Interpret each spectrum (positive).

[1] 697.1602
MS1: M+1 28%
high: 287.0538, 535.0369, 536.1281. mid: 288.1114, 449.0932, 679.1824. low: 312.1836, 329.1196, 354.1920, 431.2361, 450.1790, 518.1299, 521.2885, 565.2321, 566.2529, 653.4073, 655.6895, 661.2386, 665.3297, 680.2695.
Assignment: Ion formula probably C30H33O19+. RT 39.4 min. Energy setting: 35.
Fragment ions: 287.0538 C15H11O6+; 449.0932 C17H21O14+; 535.0369 C22H15O16+

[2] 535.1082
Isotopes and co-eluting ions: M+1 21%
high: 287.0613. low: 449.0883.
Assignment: Ion formula probably C24H23O14+. RT 39.4 min. Energy setting: 35.
Structure candidates, most likely first: O=C(O)CC(=O)OCC1OC(Oc2cc3c(O)cc(O)cc3[o+]c2-c2ccc(O)c(O)c2)C(O)C(O)C1O as [M]+, p=18%; Luteolin 7-O-(6''-malonylglucoside), O=C(O)CC(=O)OCC1OC(Oc2cc(O)c3c(=O)cc(-c4ccc(O)c(O)c4)oc3c2)C(O)C(O)C1O as [M+H]+, p=7%; O=C(O)CC(=O)OCC1OC(Oc2cc(O)c3c(=O)c(O)c(-c4ccc(O)cc4)oc3c2)C(O)C(O)C1O as [M+H]+, p=3%; not listed, p=72%
Fragment ions: 287.0613 C8H15O11+

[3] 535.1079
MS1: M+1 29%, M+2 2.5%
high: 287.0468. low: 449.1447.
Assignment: Ion formula probably C24H23O14+. This scan alone may not settle the call. RT 39.5 min. Energy setting: 35.

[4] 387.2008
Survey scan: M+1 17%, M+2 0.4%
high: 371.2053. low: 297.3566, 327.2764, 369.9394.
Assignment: Ranked ion formulas (unconfirmed): C19H31O8+ 0.28. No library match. RT 39.5 min. Energy setting: 35.

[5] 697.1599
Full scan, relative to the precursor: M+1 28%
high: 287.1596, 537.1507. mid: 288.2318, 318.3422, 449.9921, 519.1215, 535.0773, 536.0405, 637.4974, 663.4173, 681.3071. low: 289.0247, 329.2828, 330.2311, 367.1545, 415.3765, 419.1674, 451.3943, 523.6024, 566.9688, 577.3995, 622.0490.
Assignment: Ranked ion formulas (unconfirmed): C24H34N4O18P+ 0.09. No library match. RT 39.5 min. Energy setting: 35.

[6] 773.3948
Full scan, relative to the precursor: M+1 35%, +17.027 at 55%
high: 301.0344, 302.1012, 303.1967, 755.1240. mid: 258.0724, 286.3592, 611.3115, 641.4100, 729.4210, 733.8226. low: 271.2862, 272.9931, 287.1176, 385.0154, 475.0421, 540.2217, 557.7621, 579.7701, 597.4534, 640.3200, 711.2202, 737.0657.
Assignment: Ion formula probably C38H61O16+. RT 39.6 min. Energy setting: 35.

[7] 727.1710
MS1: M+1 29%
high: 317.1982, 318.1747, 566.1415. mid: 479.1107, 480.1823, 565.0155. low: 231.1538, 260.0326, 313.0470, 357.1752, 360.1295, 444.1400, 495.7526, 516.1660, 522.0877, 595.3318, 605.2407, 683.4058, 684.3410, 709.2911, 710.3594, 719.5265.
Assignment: Formula: undetermined. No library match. RT 40.2 min. Energy setting: 35.

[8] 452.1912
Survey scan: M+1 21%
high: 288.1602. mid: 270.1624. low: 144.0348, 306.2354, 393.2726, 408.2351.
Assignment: Ranked ion formulas (unconfirmed): C24H29F2KN3O+ 0.16. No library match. RT 40.3 min. Energy setting: 35.

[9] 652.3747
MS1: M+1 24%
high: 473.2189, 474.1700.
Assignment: Ranked ion formulas (unconfirmed): C40H50N3O5+ 0.09. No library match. RT 41.0 min. Energy setting: 35.

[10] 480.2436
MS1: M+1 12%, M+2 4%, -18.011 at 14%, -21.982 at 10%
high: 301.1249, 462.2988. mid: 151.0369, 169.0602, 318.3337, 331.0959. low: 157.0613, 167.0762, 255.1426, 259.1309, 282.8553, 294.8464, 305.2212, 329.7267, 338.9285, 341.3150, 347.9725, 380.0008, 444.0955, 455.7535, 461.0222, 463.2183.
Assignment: Precursor loses NH3 to 463.2183. Formula: undetermined. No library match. RT 41.5 min. Energy setting: 35.

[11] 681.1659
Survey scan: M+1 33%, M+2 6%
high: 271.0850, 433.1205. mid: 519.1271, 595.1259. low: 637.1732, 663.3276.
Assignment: Ion formula probably C30H33O18+. RT 41.9 min. Energy setting: 35.
Fragment ions: 433.1205 C14H25O15+; 519.1271 C28H23O10+

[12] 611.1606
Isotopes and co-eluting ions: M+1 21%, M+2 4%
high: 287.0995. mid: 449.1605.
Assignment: Ion formula C27H31O16+; adduct and structure open. This scan alone may not settle the call. RT 41.9 min. Energy setting: 35.

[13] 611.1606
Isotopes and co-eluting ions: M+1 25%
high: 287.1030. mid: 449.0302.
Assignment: Ion formula probably C27H31O16+. This scan alone may not settle the call. Much of the strong signal is not assigned to this ion. RT 42.0 min. Energy setting: 35.

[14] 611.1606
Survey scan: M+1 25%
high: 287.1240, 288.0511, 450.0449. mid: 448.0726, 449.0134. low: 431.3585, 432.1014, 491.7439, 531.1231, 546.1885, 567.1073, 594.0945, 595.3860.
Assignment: Ion formula probably C27H31O16+. This scan alone may not settle the call. Much of the strong signal is not assigned to this ion. RT 42.0 min. Energy setting: 35.

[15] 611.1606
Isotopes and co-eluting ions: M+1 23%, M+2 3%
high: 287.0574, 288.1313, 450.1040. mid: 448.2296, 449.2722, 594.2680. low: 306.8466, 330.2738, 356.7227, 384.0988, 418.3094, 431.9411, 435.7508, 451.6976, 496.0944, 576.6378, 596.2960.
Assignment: Ion formula probably C27H31O16+. This scan alone may not settle the call. Much of the strong signal is not assigned to this ion. RT 42.0 min. Energy setting: 35.

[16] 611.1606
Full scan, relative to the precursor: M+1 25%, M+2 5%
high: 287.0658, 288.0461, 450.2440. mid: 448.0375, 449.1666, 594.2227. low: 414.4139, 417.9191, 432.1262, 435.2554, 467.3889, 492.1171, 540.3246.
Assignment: Ion formula probably C27H31O16+. This scan alone may not settle the call. Much of the strong signal is not assigned to this ion. RT 42.1 min. Energy setting: 35.

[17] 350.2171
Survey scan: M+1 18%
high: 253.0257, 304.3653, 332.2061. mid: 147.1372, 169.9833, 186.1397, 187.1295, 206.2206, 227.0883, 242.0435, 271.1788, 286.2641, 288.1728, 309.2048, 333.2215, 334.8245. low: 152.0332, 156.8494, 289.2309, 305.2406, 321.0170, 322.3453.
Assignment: Precursor loses H2O to 332.2061, C8H13NO5 to 147.1372. Formula: undetermined. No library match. RT 42.3 min. Energy setting: 35.

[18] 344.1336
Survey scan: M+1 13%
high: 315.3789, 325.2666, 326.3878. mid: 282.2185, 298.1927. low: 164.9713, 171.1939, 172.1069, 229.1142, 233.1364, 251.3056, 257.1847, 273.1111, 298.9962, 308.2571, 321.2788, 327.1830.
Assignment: Ion formula C15H22NO8+; adduct and structure open. This scan alone may not settle the call. Much of the strong signal is not assigned to this ion. RT 42.3 min. Energy setting: 35.

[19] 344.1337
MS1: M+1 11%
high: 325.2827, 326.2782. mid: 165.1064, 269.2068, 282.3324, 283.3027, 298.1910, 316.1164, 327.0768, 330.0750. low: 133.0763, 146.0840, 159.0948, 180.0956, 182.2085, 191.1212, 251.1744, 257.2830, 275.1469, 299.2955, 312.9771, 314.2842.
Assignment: Ion formula C15H22NO8+; adduct and structure open. This scan alone may not settle the call. Much of the strong signal is not assigned to this ion. RT 42.3 min. Energy setting: 35.

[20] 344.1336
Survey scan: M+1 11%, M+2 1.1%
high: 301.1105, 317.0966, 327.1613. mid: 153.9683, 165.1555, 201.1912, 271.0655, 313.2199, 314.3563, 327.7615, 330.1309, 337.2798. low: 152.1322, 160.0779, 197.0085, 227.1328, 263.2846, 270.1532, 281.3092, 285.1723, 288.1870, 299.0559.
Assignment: Ion formula C15H22NO8+; adduct and structure open. This scan alone may not settle the call. Much of the strong signal is not assigned to this ion. RT 42.4 min. Energy setting: 35.

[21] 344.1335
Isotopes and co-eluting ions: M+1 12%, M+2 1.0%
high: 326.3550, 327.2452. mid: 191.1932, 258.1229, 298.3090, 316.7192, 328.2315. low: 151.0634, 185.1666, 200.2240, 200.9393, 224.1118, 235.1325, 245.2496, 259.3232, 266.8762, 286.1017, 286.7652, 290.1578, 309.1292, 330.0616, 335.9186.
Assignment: Ion formula C15H22NO8+; adduct and structure open. This scan alone may not settle the call. Much of the strong signal is not assigned to this ion. RT 42.4 min. Energy setting: 35.

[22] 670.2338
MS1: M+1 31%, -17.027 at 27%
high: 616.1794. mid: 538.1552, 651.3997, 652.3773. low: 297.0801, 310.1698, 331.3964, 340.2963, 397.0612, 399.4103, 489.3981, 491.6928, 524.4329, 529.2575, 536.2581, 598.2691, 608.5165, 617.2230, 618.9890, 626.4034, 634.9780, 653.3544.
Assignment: Ion formula probably C30H40NO16+. RT 42.5 min. Energy setting: 35.
Structure candidates for C30H36O16 [M+NH4]+, most likely first: Hidrosmin, COc1ccc(-c2cc(=O)c3c(OCCO)cc(OC4OC(COC5OC(C)C(O)C(O)C5O)C(O)C(O)C4O)cc3o2)cc1O, p=24%; not listed, p=76%
Fragment ions: 397.0612 C13H17O14+; 538.1552 C24H28NO13+; 616.1794 C30H32O14+•

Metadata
Listed for the study as a whole: Petroselinum crispum, blank sample
MS platform: LTQ-FT (Thermo Fisher Scientific)
Sample metadata: tissue: shoot; treatment: greenhouse grown, 34S labeled; cultivar: Paramount
Dataset: LC-MS analysis of parsley
